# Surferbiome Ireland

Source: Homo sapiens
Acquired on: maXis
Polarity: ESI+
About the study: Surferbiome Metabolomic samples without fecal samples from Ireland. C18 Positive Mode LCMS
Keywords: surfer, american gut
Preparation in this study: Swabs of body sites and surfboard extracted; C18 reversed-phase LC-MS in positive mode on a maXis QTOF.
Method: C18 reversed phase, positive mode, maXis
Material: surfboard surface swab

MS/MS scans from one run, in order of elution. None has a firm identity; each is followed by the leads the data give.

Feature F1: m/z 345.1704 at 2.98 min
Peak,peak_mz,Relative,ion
1,133.065,27,C9H9O+
2,135.082,12,
3,137.060,100,C8H9O2+
4,138.061,11,
5,155.072,9,
6,163.074,69,C10H11O2+
7,164.079,26,
8,177.090,12,C11H13O2+
9,181.050,18,C9H9O4+
10,183.100,11,C10H15O3+
11,203.108,14,C13H15O2+
12,295.136,19,
13,296.135,11,
14,327.158,25,C20H23O4+ (H2O lost)
Assignment: [M+H-H2O]+ of C20H26O6; best candidate, uncertain: Secoisolariciresinol, COc1cc(CC(CO)C(CO)Cc2ccc(O)c(OC)c2)ccc1O. Confidence 0.56.
Chance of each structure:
  Secoisolariciresinol, COc1cc(CC(CO)C(CO)Cc2ccc(O)c(OC)c2)ccc1O as [M+H-H2O]+ 0.56
  3,4-Divanillyltetrahydrofuran, COc1cc(CC2COCC2Cc2ccc(O)c(OC)c2)ccc1O as [M+H]+ 0.20
  something else 0.24

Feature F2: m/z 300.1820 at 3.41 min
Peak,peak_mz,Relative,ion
1,99.044,29,C5H7O2+
2,101.059,45,C5H9O2+
3,155.107,23,C9H15O2+
4,183.099,37,
5,187.106,21,
6,205.123,33,C13H17O2+ (C2H9NO3 lost)
7,223.132,72,C13H19O3+ (C2H7NO2 lost)
8,224.135,27,
9,247.132,52,C15H19O3+ (2 H2O + NH3 lost)
10,248.133,23,
11,265.144,64,C15H21O4+ (H2O + NH3 lost)
12,265.179,25,
13,267.158,29,
14,283.154,100,C15H23O5+ (NH3 lost)
Assignment: Ion formula probably C15H26NO5+. Confidence 0.88.

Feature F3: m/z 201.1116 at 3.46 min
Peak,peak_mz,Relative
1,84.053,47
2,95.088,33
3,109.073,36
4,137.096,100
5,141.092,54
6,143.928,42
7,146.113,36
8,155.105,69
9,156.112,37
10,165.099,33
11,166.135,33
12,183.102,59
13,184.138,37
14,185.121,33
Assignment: Ion formula probably C10H17O4+. Much of the strong signal is not assigned to this ion.

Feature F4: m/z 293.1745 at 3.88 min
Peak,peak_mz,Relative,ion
1,123.044,6,C7H7O2+
2,161.129,7,
3,173.099,7,
4,183.114,6,
5,187.151,7,
6,201.164,16,C15H21+ (C2H4O4 lost)
7,211.147,12,
8,219.172,6,
9,229.159,37,C16H21O+ (CH2O2 + H2O lost)
10,230.163,11,
11,247.171,100,C16H23O2+ (CH2O2 lost)
12,248.173,11,
13,277.182,7,
14,293.178,27,C17H25O4+ precursor
Assignment: Ion C17H25O4+, likely [M+H]+ of C17H24O4; structure open. Confidence 0.76.

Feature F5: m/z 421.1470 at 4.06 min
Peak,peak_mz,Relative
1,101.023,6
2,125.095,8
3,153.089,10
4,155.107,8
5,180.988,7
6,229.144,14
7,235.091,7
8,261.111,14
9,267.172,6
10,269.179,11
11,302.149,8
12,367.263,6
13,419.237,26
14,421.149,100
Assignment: By mass alone: 101.023 C4H5O3+.

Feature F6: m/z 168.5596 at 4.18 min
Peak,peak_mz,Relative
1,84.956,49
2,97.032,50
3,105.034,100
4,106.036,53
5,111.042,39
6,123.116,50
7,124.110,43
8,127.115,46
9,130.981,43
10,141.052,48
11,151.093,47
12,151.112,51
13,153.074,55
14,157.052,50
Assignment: No confident match or formula.

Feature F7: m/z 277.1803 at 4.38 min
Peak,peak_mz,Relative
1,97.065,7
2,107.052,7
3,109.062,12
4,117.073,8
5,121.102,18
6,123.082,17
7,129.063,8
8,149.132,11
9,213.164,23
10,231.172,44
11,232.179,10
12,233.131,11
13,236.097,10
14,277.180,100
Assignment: The ion is C17H25O3+.

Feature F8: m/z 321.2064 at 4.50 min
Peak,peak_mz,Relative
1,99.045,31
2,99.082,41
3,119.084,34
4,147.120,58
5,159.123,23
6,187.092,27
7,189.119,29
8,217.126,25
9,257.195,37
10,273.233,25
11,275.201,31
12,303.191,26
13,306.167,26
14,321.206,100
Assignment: Ion formula probably C19H29O4+. Much of the strong signal is not assigned to this ion.

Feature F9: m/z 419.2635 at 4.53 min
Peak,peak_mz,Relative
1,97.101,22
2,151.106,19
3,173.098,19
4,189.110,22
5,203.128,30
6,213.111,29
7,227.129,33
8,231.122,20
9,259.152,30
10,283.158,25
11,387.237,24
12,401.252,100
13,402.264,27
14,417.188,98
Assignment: Neutral losses: H2O to 401.252, CH4O to 387.237. By mass alone: 97.101 C7H13+.

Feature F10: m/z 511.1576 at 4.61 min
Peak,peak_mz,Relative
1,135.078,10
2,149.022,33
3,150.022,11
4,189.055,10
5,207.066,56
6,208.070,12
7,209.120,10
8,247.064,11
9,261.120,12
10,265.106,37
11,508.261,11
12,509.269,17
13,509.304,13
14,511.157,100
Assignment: Formula candidates: C22H27N2O12+ 0.13.

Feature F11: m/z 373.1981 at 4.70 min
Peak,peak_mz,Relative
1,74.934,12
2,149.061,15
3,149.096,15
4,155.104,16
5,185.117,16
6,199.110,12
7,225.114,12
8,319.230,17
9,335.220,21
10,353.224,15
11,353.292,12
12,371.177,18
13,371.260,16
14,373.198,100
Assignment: Ion formula probably C20H30NaO5+. Another ion of the same compound would help confirm this.

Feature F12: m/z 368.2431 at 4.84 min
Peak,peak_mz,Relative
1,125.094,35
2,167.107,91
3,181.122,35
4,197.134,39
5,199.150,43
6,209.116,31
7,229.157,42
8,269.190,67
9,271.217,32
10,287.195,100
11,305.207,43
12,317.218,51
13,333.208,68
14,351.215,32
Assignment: Ion formula probably C20H34NO5+. Much of the strong signal is not assigned to this ion.

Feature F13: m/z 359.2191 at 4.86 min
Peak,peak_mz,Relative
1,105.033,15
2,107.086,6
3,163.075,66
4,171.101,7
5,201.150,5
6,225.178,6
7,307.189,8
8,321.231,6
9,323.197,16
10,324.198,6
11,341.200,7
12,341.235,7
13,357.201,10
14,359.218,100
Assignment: Formula candidates: C17H31N2O6+ 0.58. The first would be C17H30N2O6 as [M+H]+. Under C17H31N2O6+: fragment formulas: 323.197 C17H27N2O4+, 171.101 C9H15O3+, 163.075 C10H11O2+, 107.086 C8H11+, 105.033 C7H5O+. Neutral losses: 2 H2O to 323.197.

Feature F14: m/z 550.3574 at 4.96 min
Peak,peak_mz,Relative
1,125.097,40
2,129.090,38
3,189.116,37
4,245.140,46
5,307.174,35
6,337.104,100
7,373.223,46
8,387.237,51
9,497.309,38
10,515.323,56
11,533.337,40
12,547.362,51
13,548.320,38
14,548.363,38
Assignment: By mass alone: 125.097 C8H13O+.

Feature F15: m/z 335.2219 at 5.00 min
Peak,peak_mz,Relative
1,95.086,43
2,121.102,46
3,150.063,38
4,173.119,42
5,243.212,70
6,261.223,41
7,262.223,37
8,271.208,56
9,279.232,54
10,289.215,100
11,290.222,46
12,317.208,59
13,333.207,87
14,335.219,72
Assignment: Formula candidates: C20H31O4+ 0.91. The first would be C20H30O4 as [M+H]+. Under C20H31O4+: peaks explained: 289.215 C19H29O2+, 279.232 C18H31O2+, 261.223 C18H29O+, 243.212 C18H27+, 121.102 C9H13+, 95.086 C7H11+. Neutral losses: CH2O2 to 289.215.

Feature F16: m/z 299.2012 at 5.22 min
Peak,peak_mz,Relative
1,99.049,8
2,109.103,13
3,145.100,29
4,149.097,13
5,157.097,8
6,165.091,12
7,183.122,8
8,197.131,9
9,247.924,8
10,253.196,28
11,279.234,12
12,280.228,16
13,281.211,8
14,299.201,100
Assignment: The ion is C20H27O2+.

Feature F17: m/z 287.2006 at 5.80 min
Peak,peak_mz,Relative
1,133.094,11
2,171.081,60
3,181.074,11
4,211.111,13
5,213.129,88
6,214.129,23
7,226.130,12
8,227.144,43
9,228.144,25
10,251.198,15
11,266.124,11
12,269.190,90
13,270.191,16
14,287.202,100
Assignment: The ion is C19H27O2+.

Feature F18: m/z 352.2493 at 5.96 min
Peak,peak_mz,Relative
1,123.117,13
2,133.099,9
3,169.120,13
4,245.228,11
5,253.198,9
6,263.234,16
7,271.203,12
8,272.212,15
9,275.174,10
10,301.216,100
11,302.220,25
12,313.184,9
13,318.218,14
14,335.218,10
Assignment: Ion formula probably C20H34NO4+.

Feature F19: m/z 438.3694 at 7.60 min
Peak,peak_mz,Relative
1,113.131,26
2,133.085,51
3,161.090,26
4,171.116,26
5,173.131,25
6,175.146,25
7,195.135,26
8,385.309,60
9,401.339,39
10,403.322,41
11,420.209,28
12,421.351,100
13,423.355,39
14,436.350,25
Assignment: By mass alone: 171.116 C13H15+.

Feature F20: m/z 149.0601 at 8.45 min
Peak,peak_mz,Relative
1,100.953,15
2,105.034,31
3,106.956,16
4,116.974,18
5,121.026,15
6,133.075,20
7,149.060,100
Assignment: Ion C9H9O2+, likely [M+H]+ of C9H8O2; structure open.

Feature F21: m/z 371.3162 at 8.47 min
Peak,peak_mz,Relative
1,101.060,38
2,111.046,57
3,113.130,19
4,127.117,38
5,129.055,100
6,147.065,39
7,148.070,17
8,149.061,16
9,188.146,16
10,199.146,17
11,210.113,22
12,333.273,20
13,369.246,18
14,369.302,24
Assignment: The ion is C22H43O4+.
